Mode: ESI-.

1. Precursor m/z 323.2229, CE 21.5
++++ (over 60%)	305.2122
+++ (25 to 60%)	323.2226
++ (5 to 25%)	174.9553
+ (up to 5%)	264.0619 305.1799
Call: Likely formula C19H32O4 ([M-H]-, ion C19H31O4-). Estimated probability 0.85. Retention 1487 s.
Annotated peaks: 305.2122 C19H29O3- (loss of H2O) | 323.2226 C19H31O4- (precursor)

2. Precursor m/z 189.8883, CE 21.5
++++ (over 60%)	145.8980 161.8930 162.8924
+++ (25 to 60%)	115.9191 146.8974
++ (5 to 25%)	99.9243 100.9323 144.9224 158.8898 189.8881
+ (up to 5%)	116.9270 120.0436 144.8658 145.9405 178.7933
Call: Likely inorganic or metal-containing ion. Estimated probability 0.80. The spectrum may be mixed. Retention 1496 s.

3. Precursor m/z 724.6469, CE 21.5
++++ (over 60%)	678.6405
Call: Ion formula C44H86NO6-; adduct and structure open. This scan alone may not settle the call. Estimated probability 0.97. Retention 1497 s.
Annotated peaks: 678.6405 C43H84NO4- (loss of CH2O2)

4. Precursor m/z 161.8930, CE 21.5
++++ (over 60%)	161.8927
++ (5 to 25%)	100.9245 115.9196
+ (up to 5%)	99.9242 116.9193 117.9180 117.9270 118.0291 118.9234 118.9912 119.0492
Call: Likely inorganic or metal-containing ion. Estimated probability 0.80. The spectrum may be mixed. Retention 1499 s.

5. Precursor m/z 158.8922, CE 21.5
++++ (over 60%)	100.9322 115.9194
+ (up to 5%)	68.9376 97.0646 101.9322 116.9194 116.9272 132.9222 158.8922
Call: Likely inorganic or metal-containing ion. Estimated probability 0.80. The spectrum may be mixed. Retention 1501 s.

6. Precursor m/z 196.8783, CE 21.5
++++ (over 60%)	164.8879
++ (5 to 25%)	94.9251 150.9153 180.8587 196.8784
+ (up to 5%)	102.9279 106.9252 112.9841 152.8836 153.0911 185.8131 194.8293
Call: Likely inorganic or metal-containing ion. Estimated probability 0.80. The spectrum may be mixed. Retention 1517 s.

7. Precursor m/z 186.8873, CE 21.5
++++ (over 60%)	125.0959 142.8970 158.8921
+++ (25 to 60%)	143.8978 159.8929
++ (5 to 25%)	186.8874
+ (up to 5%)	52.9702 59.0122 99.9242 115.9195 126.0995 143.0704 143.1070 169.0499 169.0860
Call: Likely inorganic or metal-containing ion. Estimated probability 0.80. The spectrum may be mixed. Retention 1517 s.

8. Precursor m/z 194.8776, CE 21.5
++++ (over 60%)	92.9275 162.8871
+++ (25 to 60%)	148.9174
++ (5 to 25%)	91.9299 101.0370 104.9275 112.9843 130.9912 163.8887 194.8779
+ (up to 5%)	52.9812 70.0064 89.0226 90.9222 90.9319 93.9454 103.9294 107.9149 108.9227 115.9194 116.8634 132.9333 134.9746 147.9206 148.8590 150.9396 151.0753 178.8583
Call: Likely inorganic or metal-containing ion. Estimated probability 0.80. The spectrum may be mixed. Retention 1520 s.

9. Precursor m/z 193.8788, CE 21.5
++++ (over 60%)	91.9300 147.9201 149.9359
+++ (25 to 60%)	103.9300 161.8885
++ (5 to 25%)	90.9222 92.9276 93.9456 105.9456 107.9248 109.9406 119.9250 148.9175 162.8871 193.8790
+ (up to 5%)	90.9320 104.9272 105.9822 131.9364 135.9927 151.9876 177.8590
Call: Likely inorganic or metal-containing ion. Estimated probability 0.80. The spectrum may be mixed. Retention 1520 s.

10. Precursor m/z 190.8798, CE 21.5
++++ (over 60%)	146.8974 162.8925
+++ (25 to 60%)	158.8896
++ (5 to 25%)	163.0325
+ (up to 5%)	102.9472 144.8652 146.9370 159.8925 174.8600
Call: Likely inorganic or metal-containing ion. Estimated probability 0.80. The spectrum may be mixed. Retention 1524 s.

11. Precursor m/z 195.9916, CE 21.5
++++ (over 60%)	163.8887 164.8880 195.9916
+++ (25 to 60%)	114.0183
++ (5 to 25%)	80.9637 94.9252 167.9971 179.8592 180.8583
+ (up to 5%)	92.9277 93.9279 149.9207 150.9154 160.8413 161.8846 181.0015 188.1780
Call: Likely inorganic or metal-containing ion. Estimated probability 0.80. The spectrum may be mixed. Retention 1543 s.

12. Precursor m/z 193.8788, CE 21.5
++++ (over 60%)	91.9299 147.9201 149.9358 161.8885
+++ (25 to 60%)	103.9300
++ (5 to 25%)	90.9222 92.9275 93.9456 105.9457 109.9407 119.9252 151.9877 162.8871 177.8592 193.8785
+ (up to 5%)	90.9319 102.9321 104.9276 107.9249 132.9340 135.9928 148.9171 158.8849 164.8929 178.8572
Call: Likely inorganic or metal-containing ion. Estimated probability 0.80. The spectrum may be mixed. Retention 1546 s.

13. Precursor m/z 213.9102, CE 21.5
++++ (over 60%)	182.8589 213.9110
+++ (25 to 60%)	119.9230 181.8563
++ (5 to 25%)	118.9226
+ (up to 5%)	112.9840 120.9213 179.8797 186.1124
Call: Likely inorganic or metal-containing ion. Estimated probability 0.80. Retention 1546 s.

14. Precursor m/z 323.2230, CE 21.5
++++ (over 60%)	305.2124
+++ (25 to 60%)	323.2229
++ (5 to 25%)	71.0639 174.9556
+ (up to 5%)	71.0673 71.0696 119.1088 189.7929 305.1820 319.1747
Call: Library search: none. Formula candidates: C19H31O4- (36% of fragment height). The first would be C19H32O4 as [M-H]-. Mass differences fit H2O to 305.2124. Retention 1558 s.

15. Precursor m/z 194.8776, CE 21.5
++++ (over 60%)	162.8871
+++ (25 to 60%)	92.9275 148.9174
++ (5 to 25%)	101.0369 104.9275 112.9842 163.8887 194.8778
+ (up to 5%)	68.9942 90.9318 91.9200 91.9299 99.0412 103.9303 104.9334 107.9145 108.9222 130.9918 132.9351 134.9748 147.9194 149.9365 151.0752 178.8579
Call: Likely inorganic or metal-containing ion. Estimated probability 0.80. The spectrum may be mixed. Retention 1561 s.

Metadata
Sample origin: Solanum lycopersicum
Instrument: Thermo Q Exactive Plus Orbitrap
Material: roots
Method: C30 reversed phase, negative mode
Strain: Moneymaker
Extract: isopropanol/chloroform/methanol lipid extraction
Treatment: control (no waterlogging)
Study: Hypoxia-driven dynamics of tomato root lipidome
